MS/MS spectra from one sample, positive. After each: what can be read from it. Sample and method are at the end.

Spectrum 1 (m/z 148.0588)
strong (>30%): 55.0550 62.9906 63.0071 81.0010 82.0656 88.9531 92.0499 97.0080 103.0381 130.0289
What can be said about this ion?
Neutral losses: CH3NO to 103.0381. tR 22 s.

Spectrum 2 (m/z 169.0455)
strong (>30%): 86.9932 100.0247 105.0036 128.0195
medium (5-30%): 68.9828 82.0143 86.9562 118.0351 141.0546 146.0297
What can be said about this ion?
Reads as magnesium adduct ion (MgC5H9N2O3+). Confidence 0.85. tR 34 s.

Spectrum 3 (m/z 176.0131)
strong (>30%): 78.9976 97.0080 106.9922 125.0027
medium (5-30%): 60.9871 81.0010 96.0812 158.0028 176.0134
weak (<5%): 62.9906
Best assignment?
Neutral losses: H2O to 158.0028. tR 38 s.

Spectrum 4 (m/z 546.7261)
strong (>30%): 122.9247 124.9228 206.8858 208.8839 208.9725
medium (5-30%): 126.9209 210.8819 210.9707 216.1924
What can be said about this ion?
Reads as inorganic or metal-containing ion. Confidence 0.80. tR 121 s.

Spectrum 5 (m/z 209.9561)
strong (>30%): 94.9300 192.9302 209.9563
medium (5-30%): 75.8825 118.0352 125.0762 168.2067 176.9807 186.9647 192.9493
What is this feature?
Reads as inorganic or metal-containing ion. Confidence 0.80. tR 123 s.

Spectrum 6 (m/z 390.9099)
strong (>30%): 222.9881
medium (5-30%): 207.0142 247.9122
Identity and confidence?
Reads as inorganic or metal-containing ion. Confidence 0.80. tR 123 s.

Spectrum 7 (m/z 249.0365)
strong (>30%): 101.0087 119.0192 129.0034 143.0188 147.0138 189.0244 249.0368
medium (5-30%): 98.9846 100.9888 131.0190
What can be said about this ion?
No confident match or formula. tR 130 s.

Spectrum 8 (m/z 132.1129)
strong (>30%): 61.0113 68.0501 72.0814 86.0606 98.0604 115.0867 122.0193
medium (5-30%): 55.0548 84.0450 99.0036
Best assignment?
Best ion formula, uncertain: C5H14N3O+. Much of the strong signal is not assigned to this ion. tR 135 s.

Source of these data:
Sample origin: Arabidopsis thaliana
Mass spectrometer: Q Exactive
Preparation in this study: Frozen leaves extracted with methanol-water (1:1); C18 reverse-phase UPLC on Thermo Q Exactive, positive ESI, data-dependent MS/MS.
Run details: setting: ambient light; method: C18 reverse phase, positive ESI, Q Exactive; genotype: wild type (Col); extract: methanol-water (1:1); material: leaves; time: 6 h after wounding; treatment: wounding
Title: Athaliana WT mutant 0-6h positive mode
Repository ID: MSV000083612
